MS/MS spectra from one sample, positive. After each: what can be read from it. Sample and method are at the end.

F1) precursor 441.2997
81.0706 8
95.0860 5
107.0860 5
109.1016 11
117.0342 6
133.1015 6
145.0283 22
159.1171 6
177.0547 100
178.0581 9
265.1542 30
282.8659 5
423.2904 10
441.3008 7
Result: Best ion formula, uncertain: C28H41O4+. The call may need more than this one scan. It comes off at 219 s.

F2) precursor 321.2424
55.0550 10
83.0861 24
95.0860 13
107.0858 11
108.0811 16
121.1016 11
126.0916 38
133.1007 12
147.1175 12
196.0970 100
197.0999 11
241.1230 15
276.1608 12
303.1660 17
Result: Fragments: 147.1175 C11H15+, 133.1007 C10H13+, 121.1016 C9H13+, 107.0858 C8H11+, 95.0860 C7H11+, 83.0861 C6H11+. The ion is C20H33O3+. Much of the strong signal is not assigned to this ion. It comes off at 191 s.

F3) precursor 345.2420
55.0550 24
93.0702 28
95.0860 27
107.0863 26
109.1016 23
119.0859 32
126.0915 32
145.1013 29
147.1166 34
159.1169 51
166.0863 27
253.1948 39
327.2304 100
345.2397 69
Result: The ion is C22H33O3+. It comes off at 234 s.

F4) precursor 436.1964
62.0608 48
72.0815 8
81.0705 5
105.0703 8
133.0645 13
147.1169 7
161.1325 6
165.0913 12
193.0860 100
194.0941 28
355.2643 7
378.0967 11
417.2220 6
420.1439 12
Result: Small ions: 165.0913 C10H13O2+, 161.1325 C12H17+, 147.1169 C11H15+, 105.0703 C8H9+, 81.0705 C6H9+. It comes off at 204 s.

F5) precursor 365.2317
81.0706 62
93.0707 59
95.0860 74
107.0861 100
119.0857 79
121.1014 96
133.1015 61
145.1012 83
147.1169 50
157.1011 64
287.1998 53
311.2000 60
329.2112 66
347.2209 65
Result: Neutral losses: H2O to 347.2209, 2 H2O to 329.2112, 3 H2O to 311.2000. Best ion formula, uncertain: C21H33O5+. It comes off at 201 s.
Candidates for C21H32O5 [M+H]+, with the chance of each: Tetrahydrocortisone, CC12CCC(O)CC1CCC1C2C(=O)CC2(C)C1CCC2(O)C(=O)CO: 0.08; 3a,11b,21-Trihydroxy-20-oxo-5b-pregnan-18-al, CC12CCC(O)CC1CCC1C2C(O)CC2(C=O)C(C(=O)CO)CCC12: 0.05; Tetrahydroaldosterone, CC12CCC(O)CC1CCC1C2C2CC3(C(O)O2)C(C(=O)CO)CCC13: 0.04; other: 0.83

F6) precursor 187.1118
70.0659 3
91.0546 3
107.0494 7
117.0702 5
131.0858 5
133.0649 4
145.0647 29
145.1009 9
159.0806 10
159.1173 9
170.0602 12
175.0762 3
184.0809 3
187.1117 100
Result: Neutral losses: CO to 159.1173, C2H4 to 159.0806, C2H2O to 145.1009, C3H6 to 145.0647. Small ions: 159.1173 C12H15+, 145.1009 C11H13+, 131.0858 C10H11+, 117.0702 C9H9+, 107.0494 C7H7O+. It comes off at 221 s.

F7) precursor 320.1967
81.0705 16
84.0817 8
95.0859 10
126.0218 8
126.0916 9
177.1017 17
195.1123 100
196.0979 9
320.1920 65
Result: Small ions: 126.0916 C7H12NO+, 95.0859 C7H11+, 81.0705 C6H9+. Candidate ion formulas, none certain: C17H26N3O3+ (70% of fragment height). The first would be C17H25N3O3 as [M+H]+. It comes off at 182 s.

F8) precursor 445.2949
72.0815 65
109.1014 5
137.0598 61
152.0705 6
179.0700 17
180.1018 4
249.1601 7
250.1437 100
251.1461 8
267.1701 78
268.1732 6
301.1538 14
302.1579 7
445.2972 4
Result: The ion is C27H41O5+. This scan alone may not settle the call. Much of the strong signal is not assigned to this ion. It comes off at 202 s.

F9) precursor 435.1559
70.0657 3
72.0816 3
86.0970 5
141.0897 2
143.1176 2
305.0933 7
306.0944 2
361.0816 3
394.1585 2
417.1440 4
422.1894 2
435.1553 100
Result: Ion C19H28N2NaO6S+, likely [M+Na]+ of C19H28N2O6S; structure open. It comes off at 195 s.
Candidates for C19H28N2O6S [M+Na]+, with the chance of each: CC(C)(CO)C(O)C(=O)NCCC(=O)NCCSC(=O)C(O)c1ccccc1 (in silico): 0.17; CC(C)(CO)C(O)C(=O)NCCC(=O)NCCSC(=O)Cc1ccc(O)cc1 (in silico): 0.05; other: 0.78

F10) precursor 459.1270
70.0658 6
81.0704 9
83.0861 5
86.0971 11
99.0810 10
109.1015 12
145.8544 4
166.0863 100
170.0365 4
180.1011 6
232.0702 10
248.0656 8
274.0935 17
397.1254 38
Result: Small ions: 109.1015 C8H13+, 99.0810 C6H11O+, 86.0971 C5H12N+, 81.0704 C6H9+, 70.0658 C4H8N+. Candidate ion formulas, none certain: C17H24N4O9P+ (82% of fragment height). It comes off at 197 s.

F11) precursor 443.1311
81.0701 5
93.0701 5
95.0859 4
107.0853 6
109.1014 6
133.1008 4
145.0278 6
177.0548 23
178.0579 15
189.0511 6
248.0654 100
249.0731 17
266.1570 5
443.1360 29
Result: Best ion formula, uncertain: C21H24NaO9+. It comes off at 229 s.

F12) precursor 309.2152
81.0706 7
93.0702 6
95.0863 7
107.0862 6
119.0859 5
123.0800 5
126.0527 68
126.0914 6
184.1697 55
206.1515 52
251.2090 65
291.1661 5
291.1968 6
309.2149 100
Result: Main product ions: 251.2090 C13H28N2NaO+, 126.0527 C4H9NNaO2+. [M+Na]+ of C15H30N2O3; best candidate, uncertain: carboxymethyl-dimethyl-[3-(octanoylamino)propyl]azanium, CCCCCCCC(=O)NCCC[N+](C)(C)CC(=O)[O-]. Class: Carboxylic acids and derivatives. It comes off at 203 s.
Candidates for C15H30N2O3 [M+Na]+, with the chance of each: carboxymethyl-dimethyl-[3-(octanoylamino)propyl]azanium, CCCCCCCC(=O)NCCC[N+](C)(C)CC(=O)[O-]: 0.69; other: 0.31

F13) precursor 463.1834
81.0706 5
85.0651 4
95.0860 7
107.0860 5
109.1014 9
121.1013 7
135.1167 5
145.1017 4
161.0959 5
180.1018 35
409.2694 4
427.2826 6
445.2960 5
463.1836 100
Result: Best ion formula, uncertain: C24H28N2NaO6+. This scan alone may not settle the call. It comes off at 221 s.

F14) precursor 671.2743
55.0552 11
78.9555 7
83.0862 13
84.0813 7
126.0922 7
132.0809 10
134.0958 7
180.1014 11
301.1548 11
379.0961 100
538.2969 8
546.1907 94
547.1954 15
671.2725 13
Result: Small ions: 132.0809 C9H10N+, 84.0813 C5H10N+, 83.0862 C6H11+. It comes off at 209 s.

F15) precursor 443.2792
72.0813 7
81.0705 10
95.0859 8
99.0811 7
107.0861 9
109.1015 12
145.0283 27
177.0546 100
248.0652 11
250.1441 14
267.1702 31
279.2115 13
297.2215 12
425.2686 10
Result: Neutral losses: C6H10O4 to 297.2215. Best ion formula, uncertain: C27H39O5+. This scan alone may not settle the call. It comes off at 215 s.
Candidates for C27H38O5 [M+H]+, with the chance of each: CC(CC(=O)OCC#CCO)C1CCC2C3C(=O)CC4CC(=O)CCC4(C)C3CCC12C (in silico): 0.13; other: 0.87

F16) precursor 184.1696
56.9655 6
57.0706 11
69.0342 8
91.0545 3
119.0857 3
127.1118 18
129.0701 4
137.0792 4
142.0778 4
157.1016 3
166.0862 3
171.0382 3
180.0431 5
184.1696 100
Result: The ion is C11H22NO+. This scan alone may not settle the call. It comes off at 204 s.

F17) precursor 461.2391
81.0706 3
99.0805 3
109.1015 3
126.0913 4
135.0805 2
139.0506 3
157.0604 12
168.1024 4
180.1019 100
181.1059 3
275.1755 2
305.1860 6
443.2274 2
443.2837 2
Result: Best ion formula, uncertain: C23H33N4O6+. This ion alone may not settle the call. It comes off at 207 s.

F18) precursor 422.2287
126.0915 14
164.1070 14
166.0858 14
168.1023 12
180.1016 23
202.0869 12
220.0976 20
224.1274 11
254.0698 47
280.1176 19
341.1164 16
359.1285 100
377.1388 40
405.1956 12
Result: Best ion formula, uncertain: C21H32N3O6+. This scan alone may not settle the call. Much of the strong signal is not assigned to this ion. It comes off at 193 s.

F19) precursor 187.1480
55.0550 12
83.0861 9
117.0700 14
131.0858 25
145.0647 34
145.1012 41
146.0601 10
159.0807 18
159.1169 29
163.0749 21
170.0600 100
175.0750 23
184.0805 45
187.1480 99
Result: Neutral losses: C2H4 to 159.1169, C3H6 to 145.1012, C4H8 to 131.0858. Best ion formula, uncertain: C14H19+. This scan alone may not settle the call. It comes off at 218 s.

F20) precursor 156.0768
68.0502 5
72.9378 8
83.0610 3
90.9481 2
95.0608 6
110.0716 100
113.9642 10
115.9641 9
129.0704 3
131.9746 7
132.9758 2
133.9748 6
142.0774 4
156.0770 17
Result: Neutral losses: CH2O2 to 110.0716. [M+H]+ of C6H9N3O2; best candidate, uncertain: histidine, NC(Cc1c[nH]cn1)C(=O)O. Class: Carboxylic acids and derivatives. It comes off at 185 s.
Candidates for C6H9N3O2 [M+H]+, with the chance of each: histidine, NC(Cc1c[nH]cn1)C(=O)O: 0.52; other: 0.48

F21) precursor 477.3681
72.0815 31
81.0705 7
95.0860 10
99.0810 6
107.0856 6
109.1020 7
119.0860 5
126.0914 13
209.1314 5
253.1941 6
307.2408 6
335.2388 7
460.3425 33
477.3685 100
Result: Neutral losses: NH3 to 460.3425. Fragment formulas: 460.3425 C28H46NO4+, 72.0815 C4H10N+. Ion C28H49N2O4+, likely [M+H]+ of C28H48N2O4; structure open. Class: Steroids and steroid derivatives. It comes off at 227 s.

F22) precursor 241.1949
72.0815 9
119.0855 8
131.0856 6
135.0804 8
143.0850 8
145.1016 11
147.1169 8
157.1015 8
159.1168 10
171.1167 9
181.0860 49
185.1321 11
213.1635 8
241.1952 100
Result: Neutral losses: C2H4 to 213.1635, C4H8 to 185.1321. Best ion formula, uncertain: C18H25+. It comes off at 223 s.
Candidates, with the chance of each: 19 norandrosterone, CC12CCC3C4CCC(O)CC4CCC3C1CCC2=O as [M+H-2H2O]+: 0.28; CC1=C2CCC3C4=C(CCC3C2CC1)CC(O)CC4 as [M+H-H2O]+: 0.08; C=C1C=C2CCCC3CC=CC4(C1C4(C)C)C23C as [M+H]+: 0.03; CC12CCC3C4=C(CCCC4)CCC3C1CCC2=O as [M+H-H2O]+: 0.03; other: 0.58

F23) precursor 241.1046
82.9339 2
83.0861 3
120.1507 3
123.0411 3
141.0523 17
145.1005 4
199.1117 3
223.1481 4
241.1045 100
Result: Best ion formula, uncertain: C10H18NaO5+. It comes off at 189 s.
Candidates for C10H18O5 [M+Na]+, with the chance of each: Di-tert-butyl dicarbonate, CC(C)(C)OC(=O)OC(=O)OC(C)(C)C: 0.25; other: 0.75

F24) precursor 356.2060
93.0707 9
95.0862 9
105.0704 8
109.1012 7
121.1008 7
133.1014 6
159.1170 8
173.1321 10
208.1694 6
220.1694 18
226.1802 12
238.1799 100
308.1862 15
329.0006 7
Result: Best ion formula, uncertain: C18H30NO6+. It comes off at 218 s.

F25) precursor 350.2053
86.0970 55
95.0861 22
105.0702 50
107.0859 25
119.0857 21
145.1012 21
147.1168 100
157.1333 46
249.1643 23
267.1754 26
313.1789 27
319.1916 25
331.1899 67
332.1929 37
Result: Small ions: 147.1168 C11H15+, 107.0859 C8H11+, 105.0702 C8H9+, 95.0861 C7H11+, 86.0970 C5H12N+. Often a marker: 86.0970 (leucine or isoleucine immonium); isomers are possible. It comes off at 182 s.

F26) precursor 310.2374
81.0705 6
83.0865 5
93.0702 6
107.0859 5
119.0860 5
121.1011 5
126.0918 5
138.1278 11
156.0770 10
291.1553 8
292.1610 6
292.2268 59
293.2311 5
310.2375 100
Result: Neutral losses: H2O to 292.2268. Best ion formula, uncertain: C18H32NO3+. This ion alone may not settle the call. It comes off at 228 s.

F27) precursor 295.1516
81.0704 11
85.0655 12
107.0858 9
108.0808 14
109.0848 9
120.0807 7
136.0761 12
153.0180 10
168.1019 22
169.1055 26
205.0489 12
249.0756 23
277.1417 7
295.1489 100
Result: Neutral losses: H2O to 277.1417. Small ions: 136.0761 C8H10NO+, 120.0807 C8H10N+, 108.0808 C7H10N+, 107.0858 C8H11+, 81.0704 C6H9+. Often a marker: 136.0761 (tyrosine immonium), 120.0807 (phenylalanine immonium); isomers are possible. It comes off at 189 s.

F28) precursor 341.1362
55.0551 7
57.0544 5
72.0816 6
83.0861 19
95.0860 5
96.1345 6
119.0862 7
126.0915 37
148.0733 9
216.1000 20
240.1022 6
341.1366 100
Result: Small ions: 126.0915 C7H12NO+, 119.0862 C9H11+, 95.0860 C7H11+, 83.0861 C6H11+. Candidate ion formulas, none certain: C12H25N2O7S+ (72% of fragment height). It comes off at 203 s.

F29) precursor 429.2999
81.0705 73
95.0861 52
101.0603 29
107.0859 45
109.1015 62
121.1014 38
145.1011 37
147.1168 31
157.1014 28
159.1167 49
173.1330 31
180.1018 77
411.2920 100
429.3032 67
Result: The ion is C27H41O4+. It comes off at 238 s.

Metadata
Species: Rattus norvegicus
MS platform: Q Exactive
Material: feces
Time: time point 3
Treatment: prebiotic diet (GOS and polydextrose)
Method: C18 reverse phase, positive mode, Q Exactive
Extract: methanol-water methanol-water (1:1)
Latitude and longitude as deposited: 42.06 N, 87.67 W
Strain: Sprague Dawley
Sleep: ad libitum
Dataset: ONR Primary - Stool and Plasma
MassIVE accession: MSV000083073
